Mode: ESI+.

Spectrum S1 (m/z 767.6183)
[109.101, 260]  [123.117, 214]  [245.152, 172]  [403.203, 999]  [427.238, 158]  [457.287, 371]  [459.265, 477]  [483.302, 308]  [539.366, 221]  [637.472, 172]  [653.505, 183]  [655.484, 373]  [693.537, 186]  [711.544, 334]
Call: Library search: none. No formula scored well. By mass alone: 123.117 C9H15+, 109.101 C8H13+. RT 4008 s.

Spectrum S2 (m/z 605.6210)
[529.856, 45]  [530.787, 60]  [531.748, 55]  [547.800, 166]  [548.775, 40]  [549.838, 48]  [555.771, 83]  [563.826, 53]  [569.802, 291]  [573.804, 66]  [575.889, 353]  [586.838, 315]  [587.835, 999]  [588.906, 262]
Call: Likely inorganic or metal-containing ion. (p = 0.65). RT 4012 s.

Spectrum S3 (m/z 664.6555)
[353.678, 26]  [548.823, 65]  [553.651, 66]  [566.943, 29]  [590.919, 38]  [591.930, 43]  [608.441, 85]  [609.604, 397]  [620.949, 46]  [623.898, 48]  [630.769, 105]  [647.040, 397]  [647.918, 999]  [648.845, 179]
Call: Likely inorganic or metal-containing ion. (p = 0.65). RT 4008 s.

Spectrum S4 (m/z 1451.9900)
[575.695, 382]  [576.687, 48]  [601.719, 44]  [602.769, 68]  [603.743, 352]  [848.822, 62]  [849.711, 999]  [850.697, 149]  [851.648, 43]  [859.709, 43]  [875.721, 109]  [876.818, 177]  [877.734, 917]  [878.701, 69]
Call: Ion formula probably C79H146NaO17P2+. This scan alone may not settle the call. Some main peaks are unassigned, so the spectrum may be mixed. RT 4004 s.

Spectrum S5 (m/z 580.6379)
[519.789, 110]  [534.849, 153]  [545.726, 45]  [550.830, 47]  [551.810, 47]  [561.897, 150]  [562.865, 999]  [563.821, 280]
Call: Ion formula C39H82NO+; adduct and structure open. This scan alone may not settle the call. RT 4004 s.

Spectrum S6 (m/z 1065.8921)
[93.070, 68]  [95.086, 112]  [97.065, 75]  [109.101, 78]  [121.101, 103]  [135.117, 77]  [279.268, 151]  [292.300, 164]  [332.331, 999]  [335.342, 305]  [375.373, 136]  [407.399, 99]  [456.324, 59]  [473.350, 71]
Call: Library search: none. No formula scored well. By mass alone: 135.117 C10H15+, 121.101 C9H13+, 109.101 C8H13+, 95.086 C7H11+, 93.070 C7H9+. RT 4008 s.

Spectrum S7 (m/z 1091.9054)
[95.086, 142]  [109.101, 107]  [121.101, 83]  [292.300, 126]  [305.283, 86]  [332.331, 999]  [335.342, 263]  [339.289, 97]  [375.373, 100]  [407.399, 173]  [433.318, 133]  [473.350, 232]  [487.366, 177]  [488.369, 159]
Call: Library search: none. No formula scored well. By mass alone: 121.101 C9H13+, 109.101 C8H13+, 95.086 C7H11+. RT 4011 s.

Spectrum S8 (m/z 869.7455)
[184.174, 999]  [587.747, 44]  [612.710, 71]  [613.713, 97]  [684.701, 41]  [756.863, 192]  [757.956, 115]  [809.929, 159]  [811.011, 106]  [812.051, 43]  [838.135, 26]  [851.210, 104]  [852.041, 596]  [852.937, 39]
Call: Ion formula probably C51H102N2O6P+. This scan alone may not settle the call. Some main peaks are unassigned, so the spectrum may be mixed. RT 4010 s.

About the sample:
Organism: Homo sapiens
Acquired on: LTQ Orbitrap Velos
Run details: material: primary human airway epithelial cells; treatment: mock infection; method: lipidomics LC-MS/MS positive mode, HSS T3 column, LTQ Orbitrap Velos; time: 36 h
Study: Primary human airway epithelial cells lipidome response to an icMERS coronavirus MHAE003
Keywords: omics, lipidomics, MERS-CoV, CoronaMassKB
